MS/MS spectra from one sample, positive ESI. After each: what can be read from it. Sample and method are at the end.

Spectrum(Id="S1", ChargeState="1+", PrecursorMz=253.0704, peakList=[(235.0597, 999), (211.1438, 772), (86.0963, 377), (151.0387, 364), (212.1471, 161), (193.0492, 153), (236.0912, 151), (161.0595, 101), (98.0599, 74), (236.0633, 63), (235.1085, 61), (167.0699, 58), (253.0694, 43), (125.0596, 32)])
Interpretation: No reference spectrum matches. No formula scored well. Losses from the precursor: H2O to 235.0597, C2H4O2 to 193.0492. Small ions: 98.0599 C5H8NO+. Observed at 167 s.

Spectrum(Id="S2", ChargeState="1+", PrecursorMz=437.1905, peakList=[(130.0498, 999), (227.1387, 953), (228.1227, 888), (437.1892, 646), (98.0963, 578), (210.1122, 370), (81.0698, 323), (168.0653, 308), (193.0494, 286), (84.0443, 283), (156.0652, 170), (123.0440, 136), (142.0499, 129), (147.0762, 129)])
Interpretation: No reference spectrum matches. Tentative formulas, best first: C21H29N2O8+ (100% of fragment height). Under C21H29N2O8+: assigned ions: 228.1227 C11H18NO4+, 227.1387 C11H19N2O3+, 210.1122 C11H16NO3+, 193.0494 C10H9O4+, 168.0653 C8H10NO3+, 156.0652 C7H10NO3+, 147.0762 C5H11N2O3+, 142.0499 C6H8NO3+, 130.0498 C5H8NO3+, 123.0440 C7H7O2+, 98.0963 C6H12N+, 84.0443 C4H6NO+, 81.0698 C6H9+. Observed at 168 s.

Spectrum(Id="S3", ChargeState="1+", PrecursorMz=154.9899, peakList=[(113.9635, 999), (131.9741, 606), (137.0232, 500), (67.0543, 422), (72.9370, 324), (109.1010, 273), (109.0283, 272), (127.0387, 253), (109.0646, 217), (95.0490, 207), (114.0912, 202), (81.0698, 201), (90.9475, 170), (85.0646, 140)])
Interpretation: Likely iron adduct ion: FeC4H7N2O+. Confidence 0.93. Observed at 166 s.

Spectrum(Id="S4", ChargeState="1+", PrecursorMz=223.1075, peakList=[(163.0864, 999, "C9H11N2O+ loss of C2H4O2"), (145.0758, 418, "C9H9N2+ loss of C2H6O3"), (205.0969, 174, "C11H13N2O2+ loss of H2O"), (177.0400, 121), (223.1097, 120, "C11H15N2O3+ precursor"), (135.0915, 102, "C8H11N2+ loss of C3H4O3"), (187.0744, 97), (159.9689, 87), (179.0461, 86), (177.0904, 72), (135.0802, 69, "C9H11O+ loss of C2H4N2O2"), (141.9584, 61), (170.0407, 60), (113.9637, 60)])
Interpretation: Ion C11H15N2O3+, likely [M+H]+ of C11H14N2O3; structure open. Confidence 0.73. Observed at 169 s.

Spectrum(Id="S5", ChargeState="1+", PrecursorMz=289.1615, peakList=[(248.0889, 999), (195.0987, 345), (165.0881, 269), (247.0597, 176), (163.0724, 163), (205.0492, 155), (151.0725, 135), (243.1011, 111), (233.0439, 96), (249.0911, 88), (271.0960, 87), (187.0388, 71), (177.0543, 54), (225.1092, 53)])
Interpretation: Ion formula probably C10H21N6O4+. Some main peaks are unassigned, so the spectrum may be mixed. Observed at 166 s.

Spectrum(Id="S6", ChargeState="1+", PrecursorMz=254.1015, peakList=[(110.0599, 999, "C6H8NO+"), (212.1471, 551), (254.1008, 545, "C12H16NO5+ precursor"), (193.0494, 529, "C10H9O4+ loss of C2H7NO"), (218.0810, 428, "C12H12NO3+ loss of 2 H2O"), (217.0496, 280), (200.0702, 241, "C12H10NO2+ loss of 3 H2O"), (86.0963, 225, "C5H12N+"), (103.0389, 215, "C4H7O3+"), (235.0601, 215), (121.0647, 182, "C8H9O+"), (236.0914, 164, "C12H14NO4+ loss of H2O"), (85.0284, 151, "C4H5O2+"), (149.0599, 130, "C9H9O2+")])
Interpretation: Ion formula probably C12H16NO5+. Confidence 0.89. Observed at 156 s.

Spectrum(Id="S7", ChargeState="1+", PrecursorMz=305.0995, peakList=[(113.0595, 999, "C6H9O2+"), (305.0991, 962, "C14H18NaO6+ precursor"), (287.0908, 205), (191.0314, 143, "C8H8NaO4+"), (163.0724, 141, "C8H12NaO2+"), (229.0493, 121), (114.0629, 93), (225.1089, 91), (137.0573, 88, "C6H10NaO2+"), (153.0544, 84, "C8H9O3+"), (181.0829, 75, "C8H14NaO3+"), (143.0940, 72), (220.0643, 71), (195.0983, 63)])
Interpretation: Ion formula probably C14H18NaO6+. Confidence 0.57. Observed at 170 s.

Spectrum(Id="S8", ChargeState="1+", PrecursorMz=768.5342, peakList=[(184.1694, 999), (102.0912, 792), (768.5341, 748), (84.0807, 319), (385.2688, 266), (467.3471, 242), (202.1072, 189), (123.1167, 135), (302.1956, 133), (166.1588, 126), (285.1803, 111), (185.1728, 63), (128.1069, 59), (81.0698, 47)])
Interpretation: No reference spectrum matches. No formula scored well. Small ions: 166.1588 C11H20N+, 128.1069 C7H14NO+, 123.1167 C9H15+, 102.0912 C5H12NO+, 84.0807 C5H10N+. Often a marker: 84.0807 (lysine or pipecolate immonium); isomers are possible. Observed at 155 s.

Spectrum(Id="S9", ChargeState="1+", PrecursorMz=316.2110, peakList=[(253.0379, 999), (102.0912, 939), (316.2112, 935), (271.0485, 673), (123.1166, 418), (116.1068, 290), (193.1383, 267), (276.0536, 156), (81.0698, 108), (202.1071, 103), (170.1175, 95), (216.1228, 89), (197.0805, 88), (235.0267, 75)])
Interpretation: Ion formula probably C16H30NO5+. Observed at 158 s.

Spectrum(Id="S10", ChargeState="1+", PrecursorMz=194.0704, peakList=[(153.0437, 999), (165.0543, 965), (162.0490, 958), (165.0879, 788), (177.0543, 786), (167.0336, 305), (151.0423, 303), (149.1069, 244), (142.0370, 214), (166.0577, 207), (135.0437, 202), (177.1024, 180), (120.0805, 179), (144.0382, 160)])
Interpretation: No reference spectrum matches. No formula scored well. Observed at 164 s.

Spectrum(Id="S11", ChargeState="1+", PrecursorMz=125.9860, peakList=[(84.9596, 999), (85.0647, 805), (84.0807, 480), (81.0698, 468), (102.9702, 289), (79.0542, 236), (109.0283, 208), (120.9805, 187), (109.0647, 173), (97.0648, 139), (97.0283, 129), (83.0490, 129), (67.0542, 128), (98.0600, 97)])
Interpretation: Likely calcium adduct ion: CaC3H4NO2+. Confidence 0.67. Observed at 156 s.

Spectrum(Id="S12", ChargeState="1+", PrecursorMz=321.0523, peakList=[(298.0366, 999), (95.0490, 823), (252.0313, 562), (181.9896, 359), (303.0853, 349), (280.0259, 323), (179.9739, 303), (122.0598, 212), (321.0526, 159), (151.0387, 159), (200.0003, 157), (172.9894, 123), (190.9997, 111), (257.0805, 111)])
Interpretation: Likely iron adduct ion: FeC13H17N2O4+. Confidence 0.72. Observed at 165 s.

Spectrum(Id="S13", ChargeState="1+", PrecursorMz=311.1427, peakList=[(249.1066, 999, "C8H14N6NaO2+ loss of C2H6O2"), (98.0963, 248, "C6H12N+"), (99.0996, 143), (181.0857, 96), (311.1449, 71, "C10H20N6NaO4+ precursor"), (81.0334, 66, "C5H5O+"), (250.1088, 54), (270.0706, 46), (281.1333, 30), (56.0497, 29), (100.1027, 28), (163.0749, 21), (81.0699, 20)])
Interpretation: Ion C10H20N6NaO4+, likely [M+Na]+ of C10H20N6O4; structure open. Another ion of the same compound would help confirm this. Confidence 0.77. Observed at 168 s.

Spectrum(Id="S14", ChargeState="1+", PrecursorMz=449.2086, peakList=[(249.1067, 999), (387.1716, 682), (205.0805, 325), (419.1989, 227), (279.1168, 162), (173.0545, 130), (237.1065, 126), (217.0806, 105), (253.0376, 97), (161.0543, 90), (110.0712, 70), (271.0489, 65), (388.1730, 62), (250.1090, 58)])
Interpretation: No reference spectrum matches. No formula scored well. Losses from the precursor: CH2O to 419.1989. Small ions: 110.0712 C5H8N3+. Observed at 157 s.

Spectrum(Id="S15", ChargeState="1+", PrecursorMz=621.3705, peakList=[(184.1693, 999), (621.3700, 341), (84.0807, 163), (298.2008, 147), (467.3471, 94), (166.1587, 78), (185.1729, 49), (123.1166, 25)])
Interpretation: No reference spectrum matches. No formula scored well. Small ions: 166.1587 C11H20N+, 84.0807 C5H10N+. Often a marker: 84.0807 (lysine or pipecolate immonium); isomers are possible. Observed at 168 s.

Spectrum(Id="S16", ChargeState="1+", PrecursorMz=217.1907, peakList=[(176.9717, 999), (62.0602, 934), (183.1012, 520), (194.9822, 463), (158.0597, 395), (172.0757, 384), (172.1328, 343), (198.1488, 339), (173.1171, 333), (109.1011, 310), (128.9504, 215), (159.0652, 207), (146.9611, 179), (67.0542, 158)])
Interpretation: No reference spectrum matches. No formula scored well. Losses from the precursor: C2H7N to 172.1328. Small ions: 172.1328 C9H18NO2+, 109.1011 C8H13+, 67.0542 C5H7+, 62.0602 C2H8NO+. Observed at 168 s.

Spectrum(Id="S17", ChargeState="1+", PrecursorMz=330.1306, peakList=[(330.1303, 999, "C16H21NNaO5+ precursor"), (313.1038, 447, "C16H18NaO5+ loss of NH3"), (233.0416, 380, "C10H10NaO5+ loss of C6H11N"), (205.0603, 40), (314.1069, 39), (116.1068, 33, "C6H14NO+"), (136.0617, 31), (136.0756, 29, "C8H10NO+"), (86.0961, 23, "C5H12N+"), (191.0312, 22, "C8H8NaO4+"), (234.0450, 20), (197.0803, 17), (230.1379, 16), (267.0164, 16)])
Interpretation: Ion formula probably C16H21NNaO5+. Another ion of the same compound would help confirm this. Confidence 0.56. Observed at 158 s.

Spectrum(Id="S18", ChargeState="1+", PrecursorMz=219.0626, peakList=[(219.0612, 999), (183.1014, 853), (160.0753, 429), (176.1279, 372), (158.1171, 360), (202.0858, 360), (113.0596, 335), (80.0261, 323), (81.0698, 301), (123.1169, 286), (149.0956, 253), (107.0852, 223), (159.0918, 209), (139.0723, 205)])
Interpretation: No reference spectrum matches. No formula scored well. Small ions: 113.0596 C6H9O2+, 107.0852 C8H11+, 81.0698 C6H9+. Observed at 160 s.

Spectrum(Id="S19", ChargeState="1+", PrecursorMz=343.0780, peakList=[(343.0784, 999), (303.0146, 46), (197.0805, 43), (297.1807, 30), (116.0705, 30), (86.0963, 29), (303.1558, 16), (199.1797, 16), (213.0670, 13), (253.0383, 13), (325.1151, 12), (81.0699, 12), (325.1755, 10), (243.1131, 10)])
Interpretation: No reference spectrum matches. No formula scored well. Small ions: 116.0705 C5H10NO2+, 86.0963 C5H12N+, 81.0699 C6H9+. Often a marker: 86.0963 (leucine or isoleucine immonium); isomers are possible. Observed at 160 s.

Spectrum(Id="S20", ChargeState="1+", PrecursorMz=393.1512, peakList=[(300.1085, 999, "C14H14N5O3+ loss of C2H7NO3"), (216.0876, 980, "C10H10N5O+"), (197.0806, 518, "C10H13O4+"), (393.1507, 483, "C16H21N6O6+ precursor"), (240.0875, 298, "C12H10N5O+"), (149.0231, 264, "C8H5O3+"), (150.0265, 145), (301.1121, 101), (230.1032, 92, "C11H12N5O+"), (204.0876, 87, "C9H10N5O+"), (361.1244, 84, "C15H17N6O5+ loss of CH4O"), (137.0595, 77, "C8H9O2+"), (375.1406, 70, "C16H19N6O5+ loss of H2O"), (272.1139, 64, "C13H14N5O2+")])
Interpretation: The ion is C16H21N6O6+. This scan alone may not settle the call. Confidence 0.90. Observed at 158 s.

Spectrum(Id="S21", ChargeState="1+", PrecursorMz=629.3983, peakList=[(102.0912, 999, "C5H12NO+"), (629.3986, 806, "C32H57N2O10+ precursor"), (246.1332, 374, "C11H20NO5+"), (123.1165, 168, "C9H15+"), (84.0806, 129, "C5H10N+"), (98.0963, 125, "C6H12N+"), (385.2689, 116, "C20H37N2O5+"), (184.1692, 111, "C11H22NO+"), (328.2107, 87, "C17H30NO5+"), (202.1074, 71, "C9H16NO4+"), (128.1069, 52, "C7H14NO+"), (308.1482, 46, "C16H22NO5+"), (189.0753, 45, "C8H13O5+"), (302.1956, 42, "C15H28NO5+")])
Interpretation: Ion formula probably C32H57N2O10+. Confidence 0.60. Observed at 162 s.
Candidates for C32H56N2O10 [M+H]+, with the chance of each: CC1(C)CC(OC(=O)CCC(=O)OCCOC(=O)CCC(=O)OC2CC(C)(C)N(CCO)C(C)(C)C2)CC(C)(C)N1CCO (in silico) (0.14) | something else (0.86)

Spectrum(Id="S22", ChargeState="1+", PrecursorMz=599.3892, peakList=[(599.3888, 999, "C31H55N2O9+ precursor"), (216.1226, 785, "C10H18NO4+"), (184.1693, 639, "C11H22NO+"), (298.2006, 385, "C16H28NO4+"), (84.0806, 279, "C5H10N+"), (123.1166, 233, "C9H15+"), (102.0912, 160, "C5H12NO+"), (159.0649, 115, "C7H11O4+"), (202.1071, 109, "C9H16NO4+"), (166.1587, 97, "C11H20N+"), (499.3006, 97, "C25H43N2O8+"), (385.2687, 90, "C20H37N2O5+"), (285.1802, 90, "C14H25N2O4+"), (302.1957, 71, "C15H28NO5+")])
Interpretation: Ion formula probably C31H55N2O9+. Confidence 0.67. Observed at 170 s.

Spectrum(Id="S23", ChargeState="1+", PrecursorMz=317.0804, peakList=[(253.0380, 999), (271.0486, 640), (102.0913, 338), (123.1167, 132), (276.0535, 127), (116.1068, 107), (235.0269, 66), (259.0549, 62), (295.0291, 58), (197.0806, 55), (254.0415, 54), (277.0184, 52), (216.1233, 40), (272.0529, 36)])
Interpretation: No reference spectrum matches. No formula scored well. Small ions: 123.1167 C9H15+, 116.1068 C6H14NO+, 102.0913 C5H12NO+. Observed at 160 s.

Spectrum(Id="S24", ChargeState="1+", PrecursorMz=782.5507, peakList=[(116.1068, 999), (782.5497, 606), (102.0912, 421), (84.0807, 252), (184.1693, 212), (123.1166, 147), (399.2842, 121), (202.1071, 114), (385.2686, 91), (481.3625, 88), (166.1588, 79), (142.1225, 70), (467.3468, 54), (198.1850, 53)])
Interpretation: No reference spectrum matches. No formula scored well. Small ions: 166.1588 C11H20N+, 142.1225 C8H16NO+, 123.1166 C9H15+, 116.1068 C6H14NO+, 102.0912 C5H12NO+, 84.0807 C5H10N+. Often a marker: 84.0807 (lysine or pipecolate immonium); isomers are possible. Observed at 171 s.

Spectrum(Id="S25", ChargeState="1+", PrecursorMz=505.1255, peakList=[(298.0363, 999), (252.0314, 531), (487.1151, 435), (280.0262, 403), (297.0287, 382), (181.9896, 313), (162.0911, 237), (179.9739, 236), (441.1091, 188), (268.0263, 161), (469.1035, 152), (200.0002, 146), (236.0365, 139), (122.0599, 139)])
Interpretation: Likely iron adduct ion: FeC16H35NO11S+. Confidence 0.80. Observed at 165 s.

Spectrum(Id="S26", ChargeState="1+", PrecursorMz=222.1597, peakList=[(222.1609, 999, "C12H20N3O+ precursor"), (163.1227, 759, "C10H15N2+ loss of C2H5NO"), (181.0855, 118), (204.1376, 114), (147.0437, 66), (177.0398, 52), (117.0697, 50, "C9H9+"), (119.0490, 46, "C8H7O+"), (205.0847, 42), (164.1264, 41), (180.1494, 36, "C10H18N3+ loss of C2H2O"), (178.1223, 32, "C11H16NO+ loss of CH4N2"), (58.0653, 31, "C3H8N+"), (163.0750, 30)])
Interpretation: Ion formula probably C12H20N3O+. Confidence 0.63. Observed at 163 s.

Spectrum(Id="S27", ChargeState="1+", PrecursorMz=327.1382, peakList=[(279.1172, 999, "C9H16N6NaO3+ loss of CH4O2"), (249.1067, 611, "C8H14N6NaO2+ loss of C2H6O3"), (203.0650, 562), (217.0804, 457), (173.0545, 328), (267.1173, 231, "C8H16N6NaO3+ loss of C2H4O2"), (265.1016, 227, "C8H14N6NaO3+ loss of C2H6O2"), (205.0804, 172, "C6H10N6NaO+"), (89.0597, 127, "C4H9O2+"), (192.0842, 93), (235.0914, 90, "C7H12N6NaO2+ loss of C3H8O3"), (308.1301, 86), (197.0806, 78), (175.0704, 74)])
Interpretation: Ion formula probably C10H20N6NaO5+. Confidence 0.59. Observed at 156 s.

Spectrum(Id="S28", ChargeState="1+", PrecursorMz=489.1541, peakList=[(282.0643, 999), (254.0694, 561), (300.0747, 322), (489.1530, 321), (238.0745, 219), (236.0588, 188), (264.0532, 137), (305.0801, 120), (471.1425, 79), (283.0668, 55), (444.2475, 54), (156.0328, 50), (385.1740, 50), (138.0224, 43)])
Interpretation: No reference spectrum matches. No formula scored well. Observed at 163 s.

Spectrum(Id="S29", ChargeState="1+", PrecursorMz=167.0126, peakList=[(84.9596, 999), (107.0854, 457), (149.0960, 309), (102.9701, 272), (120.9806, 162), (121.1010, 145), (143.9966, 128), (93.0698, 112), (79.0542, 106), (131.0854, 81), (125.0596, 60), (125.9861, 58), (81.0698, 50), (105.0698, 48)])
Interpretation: Likely calcium adduct ion: CaC5H7N2O2+. This scan alone may not settle the call. Confidence 0.87. Observed at 159 s.

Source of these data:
Species: Alternaria
Acquired on: Q Exactive
Method: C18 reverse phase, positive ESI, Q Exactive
Material: fungal culture extract
Extract: ethyl acetate
Time: 3 weeks
Dataset: Chemical and Genetic Fungal Diversity
Tags: LCMS, ALTERNARIA
